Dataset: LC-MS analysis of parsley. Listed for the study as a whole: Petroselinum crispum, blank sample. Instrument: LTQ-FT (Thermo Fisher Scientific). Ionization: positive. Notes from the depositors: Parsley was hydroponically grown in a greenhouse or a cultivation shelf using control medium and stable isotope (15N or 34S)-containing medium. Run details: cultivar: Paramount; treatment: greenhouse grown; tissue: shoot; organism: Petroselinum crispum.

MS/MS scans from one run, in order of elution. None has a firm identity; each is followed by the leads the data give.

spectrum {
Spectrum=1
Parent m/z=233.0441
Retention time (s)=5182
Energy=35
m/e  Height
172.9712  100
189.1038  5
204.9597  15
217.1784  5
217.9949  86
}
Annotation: Likely inorganic or metal-containing ion.

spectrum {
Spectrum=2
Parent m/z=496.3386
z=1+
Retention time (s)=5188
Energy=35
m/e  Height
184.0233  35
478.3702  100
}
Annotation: Tentative composition C24H51NO7P+. This scan alone may not settle the call. Much of the strong signal is not assigned to this ion.

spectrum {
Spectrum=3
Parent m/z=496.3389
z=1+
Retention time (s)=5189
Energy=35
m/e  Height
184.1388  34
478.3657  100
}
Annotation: Tentative composition C24H51NO7P+. This scan alone may not settle the call. Much of the strong signal is not assigned to this ion.

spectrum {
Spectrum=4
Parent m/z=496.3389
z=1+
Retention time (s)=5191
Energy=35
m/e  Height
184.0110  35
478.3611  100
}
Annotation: Tentative composition C24H51NO7P+. This scan alone may not settle the call. Much of the strong signal is not assigned to this ion.

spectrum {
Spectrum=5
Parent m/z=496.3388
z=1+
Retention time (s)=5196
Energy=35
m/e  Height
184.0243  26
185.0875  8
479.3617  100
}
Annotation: Tentative composition C24H51NO7P+. This scan alone may not settle the call. Much of the strong signal is not assigned to this ion.

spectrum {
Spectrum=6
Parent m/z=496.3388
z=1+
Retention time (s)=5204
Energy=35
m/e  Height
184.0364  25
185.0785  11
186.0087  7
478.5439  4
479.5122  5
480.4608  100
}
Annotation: Tentative composition C24H51NO7P+. This scan alone may not settle the call. Much of the strong signal is not assigned to this ion.

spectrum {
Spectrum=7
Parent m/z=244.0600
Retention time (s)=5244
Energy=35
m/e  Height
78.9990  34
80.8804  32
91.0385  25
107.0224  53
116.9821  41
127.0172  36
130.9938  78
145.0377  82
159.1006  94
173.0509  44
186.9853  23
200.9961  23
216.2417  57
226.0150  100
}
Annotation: No annotation.

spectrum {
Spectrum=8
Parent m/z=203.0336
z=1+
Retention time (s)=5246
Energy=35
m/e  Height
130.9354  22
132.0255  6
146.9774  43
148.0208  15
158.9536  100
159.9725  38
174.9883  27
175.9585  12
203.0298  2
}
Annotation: Likely inorganic or metal-containing ion.

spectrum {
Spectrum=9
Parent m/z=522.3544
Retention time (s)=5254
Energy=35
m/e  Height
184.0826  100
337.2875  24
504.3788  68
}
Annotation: The ion is C26H53NO7P+. This scan alone may not settle the call.

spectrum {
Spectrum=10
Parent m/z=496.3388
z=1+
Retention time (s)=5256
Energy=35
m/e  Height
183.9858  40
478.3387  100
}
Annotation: Tentative composition C24H51NO7P+. This scan alone may not settle the call. Much of the strong signal is not assigned to this ion.

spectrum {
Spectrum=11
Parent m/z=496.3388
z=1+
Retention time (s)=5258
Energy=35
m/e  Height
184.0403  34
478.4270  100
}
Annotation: Tentative composition C24H51NO7P+. This scan alone may not settle the call. Much of the strong signal is not assigned to this ion.

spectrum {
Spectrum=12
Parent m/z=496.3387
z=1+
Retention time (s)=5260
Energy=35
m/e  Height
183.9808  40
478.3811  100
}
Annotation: Tentative composition C24H51NO7P+. This scan alone may not settle the call. Much of the strong signal is not assigned to this ion.

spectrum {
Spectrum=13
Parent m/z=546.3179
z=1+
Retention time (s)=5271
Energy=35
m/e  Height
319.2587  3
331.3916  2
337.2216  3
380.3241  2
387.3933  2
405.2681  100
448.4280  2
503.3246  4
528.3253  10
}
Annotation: Tentative composition C27H49NO8P+. This scan alone may not settle the call.

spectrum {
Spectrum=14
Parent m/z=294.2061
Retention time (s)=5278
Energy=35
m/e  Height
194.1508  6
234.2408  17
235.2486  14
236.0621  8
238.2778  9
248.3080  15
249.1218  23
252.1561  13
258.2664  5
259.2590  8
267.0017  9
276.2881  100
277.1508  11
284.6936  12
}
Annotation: Tentative composition C17H28NO3+. Much of the strong signal is not assigned to this ion.

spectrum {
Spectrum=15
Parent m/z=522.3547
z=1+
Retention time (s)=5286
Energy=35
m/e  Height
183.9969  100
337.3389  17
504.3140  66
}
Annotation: Tentative composition C26H53NO7P+. This scan alone may not settle the call. Much of the strong signal is not assigned to this ion.
